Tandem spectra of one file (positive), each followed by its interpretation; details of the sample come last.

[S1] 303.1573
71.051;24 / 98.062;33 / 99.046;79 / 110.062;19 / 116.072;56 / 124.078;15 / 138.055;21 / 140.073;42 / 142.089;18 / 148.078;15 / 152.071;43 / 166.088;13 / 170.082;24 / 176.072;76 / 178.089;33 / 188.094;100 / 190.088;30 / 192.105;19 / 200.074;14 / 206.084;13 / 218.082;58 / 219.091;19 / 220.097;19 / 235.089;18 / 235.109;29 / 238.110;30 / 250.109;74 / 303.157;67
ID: Tentatively Mycosporine glutaminol, COC1=C(NC(CO)CCC(N)=O)CC(O)(CO)CC1=O (C13H22N2O6, [M+H]+). Class: Carboxylic acids and derivatives. (p = 0.59). It comes off at 0.3 min.
Possible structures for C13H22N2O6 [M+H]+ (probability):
- 0.59 Mycosporine glutaminol, COC1=C(NC(CO)CCC(N)=O)CC(O)(CO)CC1=O
- 0.07 Mycosporine-ornithine, COC1=C(NCCCC(N)C(=O)O)CC(O)(CO)CC1=O
- 0.34 none of these
Peak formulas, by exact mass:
- 303.157 C13H23N2O6+ precursor
- 250.109 C13H16NO4+ (loss of 2 H2O + NH3)
- 238.110 C12H16NO4+ (loss of CH7NO2)
- 235.109 C12H15N2O3+ (loss of CH8O3)
- 219.091 C9H15O6+ (loss of C4H8N2)
- 218.082 C12H12NO3+ (loss of CH11NO3)
- 206.084 C11H12NO3+ (loss of C2H11NO3)
- 200.074 C12H10NO2+
- 192.105 C11H14NO2+
- 190.088 C11H12NO2+
- 188.094 C8H14NO4+
- 178.089 C10H12NO2+
- 176.072 C10H10NO2+
- 170.082 C8H12NO3+
- 166.088 C9H12NO2+
- 152.071 C8H10NO2+
- 148.078 C9H10NO+
- 142.089 C7H12NO2+
- 140.073 C7H10NO2+
- 138.055 C7H8NO2+
- 124.078 C7H10NO+
- 116.072 C5H10NO2+
- 110.062 C6H8NO+
- 99.046 C5H7O2+
- 98.062 C5H8NO+
- 71.051 C4H7O+

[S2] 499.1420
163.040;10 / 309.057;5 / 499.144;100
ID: Likely formula C20H28O13 ([M+Na]+, ion C20H28NaO13+). A better scan would help confirm this. (p = 0.90). It comes off at 2.1 min.
Possible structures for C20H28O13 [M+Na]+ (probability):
- 0.10 COC(=O)c1ccc(OC2OC(CO)C(O)C(O)C2OC2OCC(O)(CO)C2O)c(OC)c1
- 0.05 Primulaverin, COC(=O)c1cc(OC)ccc1OC1OC(COC2OCC(O)C(O)C2O)C(O)C(O)C1O
- 0.05 COc1cc(OC2OC(COC3OCC(O)(CO)C3O)C(O)C(O)C2O)cc(O)c1C(C)=O
- 0.04 Primeverin, COC(=O)c1ccc(OC)cc1OC1OC(COC2OCC(O)C(O)C2O)C(O)C(O)C1O
- 0.76 none of these

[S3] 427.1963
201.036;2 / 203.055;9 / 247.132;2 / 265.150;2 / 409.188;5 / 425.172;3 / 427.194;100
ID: Best ion formula, uncertain: C19H32NaO9+. (p = 0.82). It comes off at 2.7 min.
Possible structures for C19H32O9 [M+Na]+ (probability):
- 0.17 Breyniaionoside A, CC1CC(=O)CC(C)(C)C1(O)C=CC(CO)OC1OC(CO)C(O)C(O)C1O
- 0.08 Lauroside B, CC(C=CC1(O)C(CO)CC(=O)CC1(C)C)OC1OC(CO)C(O)C(O)C1O
- 0.75 none of these
Peak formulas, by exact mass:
- 427.194 C19H32NaO9+ precursor
- 409.188 C19H30NaO8+ (loss of H2O)
- 247.132 C13H20NaO3+
- 203.055 C6H12NaO6+

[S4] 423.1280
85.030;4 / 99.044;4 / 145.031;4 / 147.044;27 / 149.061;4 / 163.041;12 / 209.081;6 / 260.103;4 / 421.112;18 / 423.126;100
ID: Likely formula C18H24O10 ([M+Na]+, ion C18H24NaO10+). A better scan would help confirm this. (p = 0.72). It comes off at 3.5 min.
Peak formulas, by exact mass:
- 423.126 C18H24NaO10+ precursor
- 163.041 C9H7O3+
- 145.031 C9H5O2+
- 85.030 C4H5O2+

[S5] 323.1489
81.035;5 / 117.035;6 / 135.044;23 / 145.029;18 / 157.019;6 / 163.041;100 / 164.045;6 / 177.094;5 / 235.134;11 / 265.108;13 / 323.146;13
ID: Best ion formula, uncertain: C15H24NaO6+. This spectrum alone may not be enough to confirm it. (p = 0.57). It comes off at 3.5 min.
Peak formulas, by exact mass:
- 177.094 C11H13O2+
- 163.041 C9H7O3+
- 117.035 C8H5O+
- 81.035 C5H5O+

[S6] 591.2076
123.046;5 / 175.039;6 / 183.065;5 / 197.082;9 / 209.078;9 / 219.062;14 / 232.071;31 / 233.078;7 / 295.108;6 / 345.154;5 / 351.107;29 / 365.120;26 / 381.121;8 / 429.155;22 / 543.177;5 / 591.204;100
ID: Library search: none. Ranked ion formulas (unconfirmed): C24H35N2O15+ (100% of fragment height). Losses from the precursor: C6H10O5 to 429.155. It comes off at 3.6 min.

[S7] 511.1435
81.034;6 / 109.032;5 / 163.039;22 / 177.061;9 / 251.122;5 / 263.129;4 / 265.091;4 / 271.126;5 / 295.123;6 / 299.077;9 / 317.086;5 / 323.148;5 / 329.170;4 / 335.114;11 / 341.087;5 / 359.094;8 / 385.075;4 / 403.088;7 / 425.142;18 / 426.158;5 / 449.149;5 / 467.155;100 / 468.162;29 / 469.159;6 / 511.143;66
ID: Likely formula C21H28O13 ([M+Na]+, ion C21H28NaO13+). A better scan would help confirm this. (p = 0.90). It comes off at 3.7 min.
Peak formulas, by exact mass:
- 511.143 C21H28NaO13+ precursor
- 467.155 C20H28NaO11+ (loss of CO2)
- 449.149 C20H26NaO10+ (loss of CH2O3)
- 425.142 C18H26NaO10+ (loss of C3H2O3)
- 385.075 C14H18NaO11+
- 335.114 C15H20NaO7+
- 323.148 C15H24NaO6+
- 295.123 C15H19O6+
- 109.032 C6H5O2+

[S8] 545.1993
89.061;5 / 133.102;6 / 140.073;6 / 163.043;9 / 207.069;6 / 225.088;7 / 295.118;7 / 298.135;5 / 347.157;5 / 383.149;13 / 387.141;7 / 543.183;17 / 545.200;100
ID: Best ion formula, uncertain: C26H34NaO11+. A better scan would help confirm this. (p = 0.76). It comes off at 3.8 min.
Peak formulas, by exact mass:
- 545.200 C26H34NaO11+ precursor
- 387.141 C19H24NaO7+
- 383.149 C20H24NaO6+
- 347.157 C12H27O11+
- 207.069 C11H11O4+
- 89.061 C4H9O2+

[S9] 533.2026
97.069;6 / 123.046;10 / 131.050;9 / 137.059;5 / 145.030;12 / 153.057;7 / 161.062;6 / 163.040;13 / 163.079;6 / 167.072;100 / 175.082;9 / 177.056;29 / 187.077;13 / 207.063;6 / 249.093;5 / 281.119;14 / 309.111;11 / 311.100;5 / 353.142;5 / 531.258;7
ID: Best ion formula, uncertain: C27H33O11+. (p = 0.65). It comes off at 3.9 min.
Peak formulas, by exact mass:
- 353.142 C21H21O5+
- 311.100 C11H19O10+
- 281.119 C18H17O3+
- 249.093 C17H13O2+
- 187.077 C12H11O2+
- 177.056 C10H9O3+
- 167.072 C9H11O3+
- 163.040 C9H7O3+
- 161.062 C10H9O2+
- 153.057 C8H9O3+
- 145.030 C9H5O2+
- 137.059 C8H9O2+
- 131.050 C9H7O+

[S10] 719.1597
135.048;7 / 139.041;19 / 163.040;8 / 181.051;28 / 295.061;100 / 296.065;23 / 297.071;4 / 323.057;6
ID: Best ion formula, uncertain: C36H31O16+. (p = 0.70). It comes off at 3.9 min.
Possible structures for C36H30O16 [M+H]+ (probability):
- 0.17 Rabdosiin, O=C(OC(Cc1ccc(O)c(O)c1)C(=O)O)C1=Cc2cc(O)c(O)cc2C(c2ccc(O)c(O)c2)C1C(=O)OC(Cc1ccc(O)c(O)c1)C(=O)O
- 0.04 Salvianolic acid B, O=C(C=Cc1ccc(O)c2c1C(C(=O)OC(Cc1ccc(O)c(O)c1)C(=O)O)C(c1ccc(O)c(O)c1)O2)OC(Cc1ccc(O)c(O)c1)C(=O)O
- 0.03 O=C(OC(Cc1ccc(O)c(O)c1)C(=O)O)C1=Cc2ccc(O)c(O)c2C(c2ccc(O)c(O)c2)C1C(=O)OC(Cc1ccc(O)c(O)c1)C(=O)O
- 0.76 none of these
Peak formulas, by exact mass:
- 323.057 C18H11O6+
- 295.061 C17H11O5+
- 181.051 C9H9O4+
- 163.040 C9H7O3+
- 139.041 C7H7O3+

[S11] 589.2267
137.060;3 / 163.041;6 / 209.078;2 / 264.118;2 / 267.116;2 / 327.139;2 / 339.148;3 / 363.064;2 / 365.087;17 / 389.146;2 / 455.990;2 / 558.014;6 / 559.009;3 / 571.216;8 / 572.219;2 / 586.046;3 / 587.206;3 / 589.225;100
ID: Likely formula C28H38O12 ([M+Na]+, ion C28H38NaO12+). A better scan would help confirm this. (p = 0.81). It comes off at 4.0 min.
Peak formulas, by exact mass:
- 571.216 C28H36NaO11+ (loss of H2O)
- 163.041 C9H7O3+

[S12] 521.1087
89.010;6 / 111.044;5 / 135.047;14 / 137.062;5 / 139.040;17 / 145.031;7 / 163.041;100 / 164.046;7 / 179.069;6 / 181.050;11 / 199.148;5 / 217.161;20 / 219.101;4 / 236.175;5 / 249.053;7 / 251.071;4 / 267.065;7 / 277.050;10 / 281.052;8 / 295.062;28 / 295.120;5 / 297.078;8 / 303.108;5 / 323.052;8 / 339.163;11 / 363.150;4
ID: Likely formula C27H20O11 ([M+H]+, ion C27H21O11+). A better scan would help confirm this. (p = 0.83). It comes off at 4.0 min.
Possible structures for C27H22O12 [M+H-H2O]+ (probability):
- 0.07 Lithospermic acid, O=C(C=Cc1ccc(O)c2c1C(C(=O)O)C(c1ccc(O)c(O)c1)O2)OC(Cc1ccc(O)c(O)c1)C(=O)O
- 0.06 O=C(O)C=Cc1ccc(O)c2c1C(C(=O)OC(Cc1ccc(O)c(O)c1)C(=O)O)C(c1ccc(O)c(O)c1)O2
- 0.87 none of these
Peak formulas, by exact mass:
- 303.108 C20H15O3+
- 297.078 C17H13O5+
- 295.062 C17H11O5+
- 277.050 C17H9O4+
- 267.065 C16H11O4+
- 251.071 C16H11O3+
- 181.050 C9H9O4+
- 163.041 C9H7O3+
- 145.031 C9H5O2+
- 139.040 C7H7O3+
- 137.062 C8H9O2+
- 135.047 C8H7O2+
- 111.044 C6H7O2+

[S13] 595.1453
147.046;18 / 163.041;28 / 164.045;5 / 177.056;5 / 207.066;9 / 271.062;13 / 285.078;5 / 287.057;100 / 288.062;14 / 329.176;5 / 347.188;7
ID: Best ion formula, uncertain: C30H27O13+. (p = 0.87). It comes off at 4.6 min.
Peak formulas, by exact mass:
- 287.057 C15H11O6+
- 285.078 C16H13O5+
- 271.062 C15H11O5+
- 207.066 C11H11O4+
- 177.056 C10H9O3+
- 163.041 C9H7O3+
- 147.046 C9H7O2+

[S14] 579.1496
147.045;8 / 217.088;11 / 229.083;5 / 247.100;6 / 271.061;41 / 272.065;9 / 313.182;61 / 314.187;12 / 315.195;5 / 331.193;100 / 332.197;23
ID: Best ion formula, uncertain: C30H27O12+. A better scan would help confirm this. It comes off at 4.8 min.

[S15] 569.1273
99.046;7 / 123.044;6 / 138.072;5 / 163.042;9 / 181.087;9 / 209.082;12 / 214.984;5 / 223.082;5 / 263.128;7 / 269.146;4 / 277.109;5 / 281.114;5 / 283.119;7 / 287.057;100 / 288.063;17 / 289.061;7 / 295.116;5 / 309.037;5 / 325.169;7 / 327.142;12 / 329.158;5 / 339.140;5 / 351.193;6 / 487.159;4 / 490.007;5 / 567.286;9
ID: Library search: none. Ranked ion formulas (unconfirmed): C23H25N2O15+ (84% of fragment height). It comes off at 4.8 min.

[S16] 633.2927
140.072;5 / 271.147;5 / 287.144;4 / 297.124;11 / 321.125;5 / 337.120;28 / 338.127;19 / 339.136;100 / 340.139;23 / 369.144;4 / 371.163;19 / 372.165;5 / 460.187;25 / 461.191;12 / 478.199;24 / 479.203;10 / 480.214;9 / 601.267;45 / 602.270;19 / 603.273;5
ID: Tentatively C=CC1=C(C)C(Cc2[nH]c(C3c4[nH]c(CC5NC(=O)C(C)=C5CCO)c(C)c4C(=O)C3C(=O)OC)c(CCC(=O)O)c2C)NC1=O (C34H40N4O8, [M+H]+). Class: Tetrapyrroles and derivatives. (p = 0.65). It comes off at 4.9 min.
Possible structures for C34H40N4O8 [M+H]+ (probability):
- 0.65 C=CC1=C(C)C(Cc2[nH]c(C3c4[nH]c(CC5NC(=O)C(C)=C5CCO)c(C)c4C(=O)C3C(=O)OC)c(CCC(=O)O)c2C)NC1=O
- 0.35 none of these
Peak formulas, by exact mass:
- 601.267 C33H37N4O7+ (loss of CH4O)
- 480.214 C26H30N3O6+
- 478.199 C26H28N3O6+
- 460.187 C26H26N3O5+
- 369.144 C15H21N4O7+
- 338.127 C16H20NO7+
- 271.147 C16H19N2O2+
- 140.072 C7H10NO2+

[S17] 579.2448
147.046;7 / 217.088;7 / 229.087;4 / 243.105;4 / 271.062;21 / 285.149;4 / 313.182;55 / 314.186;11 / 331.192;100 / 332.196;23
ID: Best ion formula, uncertain: C29H39O12+. (p = 0.64). It comes off at 4.9 min.
Peak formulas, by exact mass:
- 331.192 C20H27O4+
- 313.182 C20H25O3+
- 285.149 C18H21O3+
- 271.062 C15H11O5+
- 243.105 C15H15O3+
- 229.087 C14H13O3+
- 217.088 C13H13O3+
- 147.046 C9H7O2+

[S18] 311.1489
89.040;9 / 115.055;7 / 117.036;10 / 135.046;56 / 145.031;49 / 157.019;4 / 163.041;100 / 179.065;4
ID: Best ion formula, uncertain: C16H23O6+. A better scan would help confirm this. (p = 0.59). It comes off at 5.0 min.
Peak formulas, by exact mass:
- 163.041 C9H7O3+
- 145.031 C9H5O2+
- 135.046 C8H7O2+
- 117.036 C8H5O+
- 115.055 C9H7+
- 89.040 C7H5+

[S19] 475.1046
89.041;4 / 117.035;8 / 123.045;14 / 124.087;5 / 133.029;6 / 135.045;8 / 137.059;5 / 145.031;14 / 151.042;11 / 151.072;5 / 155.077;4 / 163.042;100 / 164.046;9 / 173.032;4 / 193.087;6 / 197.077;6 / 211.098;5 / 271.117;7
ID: Best ion formula, uncertain: C26H19O9+. (p = 0.75). It comes off at 5.3 min.
Peak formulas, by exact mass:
- 271.117 C20H15O+
- 163.042 C9H7O3+
- 151.042 C8H7O3+
- 145.031 C9H5O2+
- 135.045 C8H7O2+
- 133.029 C8H5O2+
- 117.035 C8H5O+
- 89.041 C7H5+

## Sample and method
Source given for the study: food metagenome
Instrument: maXis
Material: food and beverage
Extract: ethanol
Method: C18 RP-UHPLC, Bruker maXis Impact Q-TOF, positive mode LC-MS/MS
Study: Global Foodomics dataset 3500
